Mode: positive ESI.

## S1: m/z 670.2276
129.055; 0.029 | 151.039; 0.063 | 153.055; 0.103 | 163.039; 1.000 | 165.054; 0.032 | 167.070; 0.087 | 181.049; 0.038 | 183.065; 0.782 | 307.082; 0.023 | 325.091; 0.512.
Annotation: Candidate ion formulas, none certain: C37H36NO11+ 0.53. Assuming C37H36NO11+: fragment formulas: 325.091 C15H17O8+, 183.065 C9H11O4+, 167.070 C9H11O3+, 163.039 C9H7O3+, 153.055 C8H9O3+, 151.039 C8H7O3+. Elutes at 4.4 min.

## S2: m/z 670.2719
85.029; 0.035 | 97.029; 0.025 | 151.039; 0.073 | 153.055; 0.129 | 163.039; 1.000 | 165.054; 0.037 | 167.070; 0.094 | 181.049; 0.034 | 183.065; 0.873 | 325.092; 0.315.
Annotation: Ion formula probably C31H44NO15+. Elutes at 4.4 min.
Fragment ions: m/z 151.039 C8H7O3+; m/z 153.055 C8H9O3+; m/z 163.039 C9H7O3+; m/z 167.070 C9H11O3+; m/z 183.065 C9H11O4+; m/z 325.092 C15H17O8+

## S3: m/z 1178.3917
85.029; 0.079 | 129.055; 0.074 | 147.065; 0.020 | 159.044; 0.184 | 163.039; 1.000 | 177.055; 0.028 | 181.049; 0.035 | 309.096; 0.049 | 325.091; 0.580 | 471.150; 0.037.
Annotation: Ion formula probably C54H68NO28+. Another ion of the same compound would help confirm this. Elutes at 4.5 min.
Fragment ions: m/z 85.029 C4H5O2+; m/z 129.055 C6H9O3+; m/z 159.044 C10H7O2+; m/z 163.039 C9H7O3+; m/z 309.096 C15H17O7+; m/z 325.091 C15H17O8+

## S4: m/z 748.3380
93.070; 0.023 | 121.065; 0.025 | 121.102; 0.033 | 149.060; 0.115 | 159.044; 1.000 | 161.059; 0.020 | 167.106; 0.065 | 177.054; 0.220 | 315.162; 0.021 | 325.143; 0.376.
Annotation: Ion formula probably C34H54NO17+. This scan alone may not settle the call. Elutes at 4.5 min.
Fragment ions: m/z 149.060 C9H9O2+; m/z 159.044 C10H7O2+; m/z 167.106 C10H15O2+; m/z 177.054 C10H9O3+; m/z 325.143 C20H21O4+

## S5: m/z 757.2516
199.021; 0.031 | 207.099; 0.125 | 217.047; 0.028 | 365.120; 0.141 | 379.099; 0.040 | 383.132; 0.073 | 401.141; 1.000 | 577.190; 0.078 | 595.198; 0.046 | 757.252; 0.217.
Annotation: Candidate ion formulas, none certain: C32H46NaO19+ 0.45. Elutes at 4.5 min.

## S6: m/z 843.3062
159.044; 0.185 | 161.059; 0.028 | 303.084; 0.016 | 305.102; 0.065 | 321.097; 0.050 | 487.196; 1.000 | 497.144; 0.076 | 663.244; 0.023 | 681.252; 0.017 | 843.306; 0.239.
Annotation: C41H48N4NaO14+; most likely C41H48N4O14 as [M+Na]+. No structure assigned. Another ion of the same compound would help confirm this. Elutes at 4.6 min.
Fragment ions: m/z 159.044 C10H7O2+; m/z 843.306 precursor

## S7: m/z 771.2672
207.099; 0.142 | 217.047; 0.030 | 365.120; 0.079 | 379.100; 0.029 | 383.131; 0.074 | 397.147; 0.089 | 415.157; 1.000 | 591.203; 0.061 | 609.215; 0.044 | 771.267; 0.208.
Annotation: Ion formula probably C33H48NaO19+. Elutes at 4.6 min.
Fragment ions: m/z 207.099 C10H16NaO3+; m/z 365.120 C16H22NaO8+; m/z 383.131 C16H24NaO9+; m/z 397.147 C17H26NaO9+; m/z 415.157 C17H28NaO10+; m/z 591.203 C27H36NaO13+; m/z 609.215 C27H38NaO14+; m/z 771.267 precursor

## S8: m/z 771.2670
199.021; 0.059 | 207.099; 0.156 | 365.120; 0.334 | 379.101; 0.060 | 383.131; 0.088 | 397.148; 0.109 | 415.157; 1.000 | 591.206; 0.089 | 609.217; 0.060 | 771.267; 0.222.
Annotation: Ion formula probably C33H48NaO19+. Elutes at 4.7 min.
Fragment ions: m/z 199.021 C6H8NaO6+; m/z 207.099 C10H16NaO3+; m/z 365.120 C16H22NaO8+; m/z 383.131 C16H24NaO9+; m/z 397.148 C17H26NaO9+; m/z 415.157 C17H28NaO10+; m/z 591.206 C27H36NaO13+; m/z 609.217 C27H38NaO14+; m/z 771.267 precursor

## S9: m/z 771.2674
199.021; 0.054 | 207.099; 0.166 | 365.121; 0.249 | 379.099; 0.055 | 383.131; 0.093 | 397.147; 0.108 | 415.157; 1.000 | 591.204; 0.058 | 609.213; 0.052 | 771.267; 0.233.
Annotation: Ion formula probably C33H48NaO19+. Elutes at 4.7 min.
Fragment ions: m/z 199.021 C6H8NaO6+; m/z 207.099 C10H16NaO3+; m/z 365.121 C16H22NaO8+; m/z 383.131 C16H24NaO9+; m/z 397.147 C17H26NaO9+; m/z 415.157 C17H28NaO10+; m/z 591.204 C27H36NaO13+; m/z 609.213 C27H38NaO14+; m/z 771.267 precursor

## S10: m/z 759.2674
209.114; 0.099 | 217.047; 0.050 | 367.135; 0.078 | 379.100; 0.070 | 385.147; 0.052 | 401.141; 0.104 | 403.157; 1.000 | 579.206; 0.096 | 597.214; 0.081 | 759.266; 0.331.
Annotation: Ion formula probably C32H48NaO19+. Another ion of the same compound would help confirm this. Elutes at 4.7 min.
Fragment ions: m/z 209.114 C10H18NaO3+; m/z 217.047 C10H10NaO4+; m/z 379.100 C16H20NaO9+; m/z 385.147 C16H26NaO9+; m/z 401.141 C16H26NaO10+; m/z 403.157 C16H28NaO10+; m/z 579.206 C26H36NaO13+; m/z 597.214 C26H38NaO14+; m/z 759.266 precursor

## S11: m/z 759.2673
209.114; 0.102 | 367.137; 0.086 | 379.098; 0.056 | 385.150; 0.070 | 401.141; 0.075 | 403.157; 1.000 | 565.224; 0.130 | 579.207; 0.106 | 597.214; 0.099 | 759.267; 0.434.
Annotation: Ion formula probably C32H48NaO19+. Another ion of the same compound would help confirm this. Elutes at 4.7 min.
Fragment ions: m/z 209.114 C10H18NaO3+; m/z 367.137 C16H24NaO8+; m/z 379.098 C25H15O4+; m/z 385.150 C18H25O9+; m/z 401.141 C16H26NaO10+; m/z 403.157 C16H28NaO10+; m/z 565.224 C26H38NaO12+; m/z 579.207 C26H36NaO13+; m/z 597.214 C26H38NaO14+; m/z 759.267 precursor

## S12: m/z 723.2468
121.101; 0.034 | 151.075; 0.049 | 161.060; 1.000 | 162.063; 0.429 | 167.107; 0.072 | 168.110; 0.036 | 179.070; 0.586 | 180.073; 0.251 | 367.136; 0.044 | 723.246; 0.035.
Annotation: C32H44NaO17+; most likely C32H44O17 as [M+Na]+. No structure assigned. This scan alone may not settle the call. Elutes at 4.8 min.
Fragment ions: m/z 151.075 C9H11O2+; m/z 161.060 C10H9O2+; m/z 167.107 C10H15O2+; m/z 179.070 C10H11O3+; m/z 367.136 C16H24NaO8+; m/z 723.246 precursor

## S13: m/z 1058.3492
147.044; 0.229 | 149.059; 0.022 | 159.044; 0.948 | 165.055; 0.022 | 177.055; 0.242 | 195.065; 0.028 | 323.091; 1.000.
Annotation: [2M+NH4]+ of C25H28O12; a weak lead is C=C1C(OC(=O)C=Cc2ccc(O)cc2)CC2(O)C(C=O)=COC(OC3OC(CO)C(O)C(O)C3O)C12 or something close to it. Another ion of the same compound would help confirm this. Elutes at 4.8 min.
Fragment ions: m/z 147.044 C9H7O2+; m/z 159.044 C10H7O2+; m/z 177.055 C10H9O3+; m/z 323.091 C19H15O5+

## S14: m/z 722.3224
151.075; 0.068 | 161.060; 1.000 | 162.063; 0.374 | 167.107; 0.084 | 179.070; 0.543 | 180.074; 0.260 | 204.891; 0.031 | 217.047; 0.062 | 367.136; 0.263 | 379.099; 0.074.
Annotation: Ion formula probably C32H52NO17+. Elutes at 4.8 min.
Fragment ions: m/z 151.075 C9H11O2+; m/z 161.060 C10H9O2+; m/z 167.107 C10H15O2+; m/z 179.070 C10H11O3+; m/z 367.136 C28H17N+•

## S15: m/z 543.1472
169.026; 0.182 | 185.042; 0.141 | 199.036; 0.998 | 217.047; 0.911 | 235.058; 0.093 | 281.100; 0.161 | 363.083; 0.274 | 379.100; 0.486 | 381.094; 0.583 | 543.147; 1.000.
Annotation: [M+Na]+ of C25H28O12; a weak lead is C=C1C(OC(=O)C=Cc2ccc(O)cc2)CC2(O)C(C=O)=COC(OC3OC(CO)C(O)C(O)C3O)C12 or something close to it. Elutes at 4.8 min.
Fragment ions: m/z 169.026 C9H6NaO2+; m/z 185.042 C6H10NaO5+; m/z 199.036 C10H8NaO3+; m/z 217.047 C10H10NaO4+; m/z 235.058 C10H12NaO5+; m/z 281.100 C12H18NaO6+; m/z 363.083 C19H16NaO6+; m/z 379.100 C16H20NaO9+; m/z 381.094 C19H18NaO7+; m/z 543.147 precursor
Ranked candidates for C25H28O12 [M+Na]+: C=C1C(OC(=O)C=Cc2ccc(O)cc2)CC2(O)C(C=O)=COC(OC3OC(CO)C(O)C(O)C3O)C12, p=32%; O=C(C=Cc1ccc(O)cc1)OCC1=CCC2C(C(=O)O)=COC(OC3OC(CO)C(O)C(O)C3O)C12, p=6%; other, p=62%

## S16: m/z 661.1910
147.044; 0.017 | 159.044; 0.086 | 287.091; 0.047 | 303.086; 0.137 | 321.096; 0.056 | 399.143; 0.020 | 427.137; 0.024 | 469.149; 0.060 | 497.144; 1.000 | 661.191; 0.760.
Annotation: Candidate ion formulas, none certain: C35H33O13+ 0.70. If right, neutral C35H32O13, [M+H]+. Assuming C35H33O13+: fragments: 497.144 C26H25O10+, 469.149 C25H25O9+, 321.096 C16H17O7+, 303.086 C16H15O6+, 287.091 C16H15O5+, 159.044 C10H7O2+. Elutes at 4.8 min.

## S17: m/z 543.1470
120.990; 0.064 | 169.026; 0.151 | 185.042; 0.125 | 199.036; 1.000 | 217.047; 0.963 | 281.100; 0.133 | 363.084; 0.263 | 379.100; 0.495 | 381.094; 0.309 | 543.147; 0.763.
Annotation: [M+Na]+ of C25H28O12; a weak lead is C=C1C(OC(=O)C=Cc2ccc(O)cc2)CC2(O)C(C=O)=COC(OC3OC(CO)C(O)C(O)C3O)C12 or something close to it. Elutes at 4.8 min.
Fragment ions: m/z 120.990 C4H2NaO3+; m/z 169.026 C9H6NaO2+; m/z 185.042 C6H10NaO5+; m/z 199.036 C10H8NaO3+; m/z 217.047 C10H10NaO4+; m/z 281.100 C12H18NaO6+; m/z 363.084 C19H16NaO6+; m/z 379.100 C16H20NaO9+; m/z 381.094 C19H18NaO7+; m/z 543.147 precursor
Ranked candidates for C25H28O12 [M+Na]+: C=C1C(OC(=O)C=Cc2ccc(O)cc2)CC2(O)C(C=O)=COC(OC3OC(CO)C(O)C(O)C3O)C12, p=32%; O=C(C=Cc1ccc(O)cc1)OCC1=CCC2C(C(=O)O)=COC(OC3OC(CO)C(O)C(O)C3O)C12, p=6%; other, p=62%

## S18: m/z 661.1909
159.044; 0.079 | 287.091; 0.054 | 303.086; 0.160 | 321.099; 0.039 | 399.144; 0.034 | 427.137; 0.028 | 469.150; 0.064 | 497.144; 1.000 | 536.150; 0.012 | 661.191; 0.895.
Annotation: Candidate ion formulas, none certain: C35H33O13+ 0.74. If right, neutral C35H32O13, [M+H]+. Assuming C35H33O13+: peaks explained: 497.144 C26H25O10+, 469.150 C25H25O9+, 303.086 C16H15O6+, 287.091 C16H15O5+, 159.044 C10H7O2+. Elutes at 4.8 min.

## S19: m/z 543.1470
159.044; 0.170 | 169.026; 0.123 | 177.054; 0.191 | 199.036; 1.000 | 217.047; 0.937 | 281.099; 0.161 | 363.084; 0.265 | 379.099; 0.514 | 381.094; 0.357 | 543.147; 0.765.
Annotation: [M+Na]+ of C25H28O12; a weak lead is C=C1C(OC(=O)C=Cc2ccc(O)cc2)CC2(O)C(C=O)=COC(OC3OC(CO)C(O)C(O)C3O)C12 or something close to it. Elutes at 4.8 min.
Fragment ions: m/z 159.044 C10H7O2+; m/z 169.026 C9H6NaO2+; m/z 177.054 C10H9O3+; m/z 199.036 C10H8NaO3+; m/z 217.047 C10H10NaO4+; m/z 281.099 C12H18NaO6+; m/z 363.084 C19H16NaO6+; m/z 379.099 C16H20NaO9+; m/z 381.094 C19H18NaO7+; m/z 543.147 precursor
Ranked candidates for C25H28O12 [M+Na]+: C=C1C(OC(=O)C=Cc2ccc(O)cc2)CC2(O)C(C=O)=COC(OC3OC(CO)C(O)C(O)C3O)C12, p=32%; O=C(C=Cc1ccc(O)cc1)OCC1=CCC2C(C(=O)O)=COC(OC3OC(CO)C(O)C(O)C3O)C12, p=6%; other, p=62%

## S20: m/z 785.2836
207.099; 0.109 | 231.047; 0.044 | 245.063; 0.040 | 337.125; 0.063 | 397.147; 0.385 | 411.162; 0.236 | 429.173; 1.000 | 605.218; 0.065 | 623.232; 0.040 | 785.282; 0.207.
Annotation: Ion formula probably C34H50NaO19+. Elutes at 4.9 min.
Fragment ions: m/z 207.099 C10H16NaO3+; m/z 231.047 C7H12NaO7+; m/z 245.063 C8H14NaO7+; m/z 337.125 C15H22NaO7+; m/z 397.147 C17H26NaO9+; m/z 411.162 C18H28NaO9+; m/z 429.173 C18H30NaO10+; m/z 605.218 C28H38NaO13+; m/z 623.232 C28H40NaO14+; m/z 785.282 precursor

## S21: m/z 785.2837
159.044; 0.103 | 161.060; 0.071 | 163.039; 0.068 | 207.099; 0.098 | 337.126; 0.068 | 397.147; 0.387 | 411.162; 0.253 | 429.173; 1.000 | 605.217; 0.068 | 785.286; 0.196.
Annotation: Ion formula probably C34H50NaO19+. Elutes at 4.9 min.
Fragment ions: m/z 159.044 C10H7O2+; m/z 161.060 C10H9O2+; m/z 163.039 C9H7O3+; m/z 207.099 C10H16NaO3+; m/z 337.126 C15H22NaO7+; m/z 397.147 C17H26NaO9+; m/z 411.162 C18H28NaO9+; m/z 429.173 C18H30NaO10+; m/z 785.286 precursor

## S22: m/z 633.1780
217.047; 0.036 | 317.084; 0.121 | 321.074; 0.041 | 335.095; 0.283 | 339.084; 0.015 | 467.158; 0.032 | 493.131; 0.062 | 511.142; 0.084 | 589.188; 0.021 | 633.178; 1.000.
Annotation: C28H34NaO15+; most likely C28H34O15 as [M+Na]+. No structure assigned. Elutes at 4.9 min.
Fragment ions: m/z 217.047 C10H10NaO4+; m/z 317.084 C11H18NaO9+; m/z 321.074 C17H14NaO5+; m/z 335.095 C11H20NaO10+; m/z 339.084 C17H16NaO6+; m/z 493.131 C21H26NaO12+; m/z 511.142 C21H28NaO13+; m/z 589.188 C27H34NaO13+; m/z 633.178 precursor
Ranked candidates for C28H34O15 [M+Na]+: O=C(O)C1=COC(OC2OC(COC3OCC(O)C(O)C3O)C(O)C(O)C2O)C2=C(COC(=O)c3ccccc3)CCC12, p=25%; other, p=75%

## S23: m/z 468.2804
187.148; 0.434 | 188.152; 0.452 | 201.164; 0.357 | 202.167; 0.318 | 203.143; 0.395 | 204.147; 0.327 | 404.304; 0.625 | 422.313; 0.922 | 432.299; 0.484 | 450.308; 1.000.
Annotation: Unknown. Elutes at 5.0 min.

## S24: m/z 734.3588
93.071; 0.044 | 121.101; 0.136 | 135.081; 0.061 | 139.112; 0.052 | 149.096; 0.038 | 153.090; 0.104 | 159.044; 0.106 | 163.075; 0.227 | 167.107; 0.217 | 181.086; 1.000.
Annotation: Ion formula probably C32H57NNaO16+. Another ion of the same compound would help confirm this. Elutes at 5.0 min.
Fragment ions: m/z 93.071 C7H9+; m/z 121.101 C9H13+; m/z 135.081 C9H11O+; m/z 139.112 C9H15O+; m/z 153.090 C9H13O2+; m/z 159.044 C10H7O2+; m/z 163.075 C10H11O2+; m/z 167.107 C10H15O2+; m/z 181.086 C10H13O3+

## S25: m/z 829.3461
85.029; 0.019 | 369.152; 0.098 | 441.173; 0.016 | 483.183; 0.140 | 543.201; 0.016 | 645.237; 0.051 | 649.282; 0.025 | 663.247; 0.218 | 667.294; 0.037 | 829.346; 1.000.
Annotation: Neutral losses: C6H10O5 to 667.294, C6H12O6 to 649.282. Small ions: 85.029 C4H5O2+. Elutes at 5.1 min.

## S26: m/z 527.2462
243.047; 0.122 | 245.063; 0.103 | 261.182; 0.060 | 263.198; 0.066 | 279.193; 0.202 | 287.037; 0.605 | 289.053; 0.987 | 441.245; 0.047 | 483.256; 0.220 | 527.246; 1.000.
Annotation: C24H40NaO11+; most likely C24H40O11 as [M+Na]+. No structure assigned. Elutes at 5.1 min.
Fragment ions: m/z 243.047 C8H12NaO7+; m/z 245.063 C8H14NaO7+; m/z 261.182 C15H26NaO2+; m/z 263.198 C15H28NaO2+; m/z 279.193 C15H28NaO3+; m/z 287.037 C9H12NaO9+; m/z 289.053 C9H14NaO9+; m/z 441.245 C21H38NaO8+; m/z 483.256 C23H40NaO9+; m/z 527.246 precursor

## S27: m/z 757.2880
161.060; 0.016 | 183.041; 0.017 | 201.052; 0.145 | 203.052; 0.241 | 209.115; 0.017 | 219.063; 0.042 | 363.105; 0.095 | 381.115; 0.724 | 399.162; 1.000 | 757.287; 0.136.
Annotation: Candidate ion formulas, none certain: C33H50NaO18+ 0.70. If right, neutral C33H50O18, [M+Na]+. Assuming C33H50NaO18+: fragment formulas: 399.162 C17H28NaO9+, 381.115 C16H22NaO9+, 363.105 C16H20NaO8+, 219.063 C10H12NaO4+, 203.052 C6H12NaO6+, 201.052 C10H10NaO3+. Elutes at 5.1 min.

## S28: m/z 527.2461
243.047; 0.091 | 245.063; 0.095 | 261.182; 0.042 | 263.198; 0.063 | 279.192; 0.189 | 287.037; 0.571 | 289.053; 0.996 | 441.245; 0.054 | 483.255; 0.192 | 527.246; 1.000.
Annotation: C24H40NaO11+; most likely C24H40O11 as [M+Na]+. No structure assigned. Elutes at 5.1 min.
Fragment ions: m/z 243.047 C8H12NaO7+; m/z 245.063 C8H14NaO7+; m/z 261.182 C15H26NaO2+; m/z 263.198 C15H28NaO2+; m/z 279.192 C15H28NaO3+; m/z 287.037 C9H12NaO9+; m/z 289.053 C9H14NaO9+; m/z 441.245 C21H38NaO8+; m/z 483.255 C23H40NaO9+; m/z 527.246 precursor

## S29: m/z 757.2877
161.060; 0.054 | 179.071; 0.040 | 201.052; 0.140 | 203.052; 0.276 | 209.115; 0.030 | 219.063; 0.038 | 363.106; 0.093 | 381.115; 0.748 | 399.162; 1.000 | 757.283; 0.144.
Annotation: Candidate ion formulas, none certain: C33H50NaO18+ 0.36. Elutes at 5.1 min.

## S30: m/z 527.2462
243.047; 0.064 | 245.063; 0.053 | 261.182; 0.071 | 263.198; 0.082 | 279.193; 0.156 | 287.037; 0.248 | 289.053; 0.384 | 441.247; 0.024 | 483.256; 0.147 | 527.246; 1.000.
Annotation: C24H40NaO11+; most likely C24H40O11 as [M+Na]+. No structure assigned. Elutes at 5.2 min.
Fragment ions: m/z 243.047 C8H12NaO7+; m/z 245.063 C8H14NaO7+; m/z 261.182 C15H26NaO2+; m/z 263.198 C15H28NaO2+; m/z 279.193 C15H28NaO3+; m/z 287.037 C9H12NaO9+; m/z 289.053 C9H14NaO9+; m/z 441.247 C21H38NaO8+; m/z 483.256 C23H40NaO9+; m/z 527.246 precursor

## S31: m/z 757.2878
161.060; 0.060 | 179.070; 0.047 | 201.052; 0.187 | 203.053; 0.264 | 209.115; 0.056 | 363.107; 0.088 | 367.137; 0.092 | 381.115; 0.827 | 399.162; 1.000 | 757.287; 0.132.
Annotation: Ion formula probably C35H49O18+. This scan alone may not settle the call. Elutes at 5.2 min.

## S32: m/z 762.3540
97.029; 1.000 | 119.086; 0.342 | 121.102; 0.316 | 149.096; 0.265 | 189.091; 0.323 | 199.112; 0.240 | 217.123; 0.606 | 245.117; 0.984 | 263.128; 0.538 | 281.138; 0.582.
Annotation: C35H56NO17+; most likely C35H52O17 as [M+NH4]+. No structure assigned. Elutes at 5.2 min.
Fragment ions: m/z 97.029 C5H5O2+; m/z 119.086 C9H11+; m/z 121.102 C9H13+; m/z 149.096 C10H13O+; m/z 189.091 C12H13O2+; m/z 199.112 C14H15O+; m/z 217.123 C14H17O2+; m/z 245.117 C15H17O3+; m/z 263.128 C15H19O4+; m/z 281.138 C15H21O5+

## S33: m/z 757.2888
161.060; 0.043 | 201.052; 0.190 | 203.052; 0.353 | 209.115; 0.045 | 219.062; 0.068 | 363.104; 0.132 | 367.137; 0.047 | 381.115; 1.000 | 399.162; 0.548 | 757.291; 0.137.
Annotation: Ion formula probably C35H49O18+. This scan alone may not settle the call. Elutes at 5.2 min.

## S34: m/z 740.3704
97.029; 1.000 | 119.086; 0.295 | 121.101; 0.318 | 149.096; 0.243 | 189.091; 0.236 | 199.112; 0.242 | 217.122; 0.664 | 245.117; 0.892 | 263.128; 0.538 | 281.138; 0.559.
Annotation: Candidate ion formulas, none certain: C33H58NO17+ 0.70. If right, neutral C33H54O17, [M+NH4]+. Assuming C33H58NO17+: fragments: 281.138 C15H21O5+, 263.128 C15H19O4+, 245.117 C15H17O3+, 217.122 C14H17O2+, 199.112 C14H15O+, 189.091 C12H13O2+, 149.096 C10H13O+, 121.101 C9H13+, 119.086 C9H11+, 97.029 C5H5O2+. Elutes at 5.3 min.

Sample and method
Species: Rotheca myricoides
Instrument: Orbitrap Fusion
Setting: botanical garden, adult live plants
Material: leaf
Dataset: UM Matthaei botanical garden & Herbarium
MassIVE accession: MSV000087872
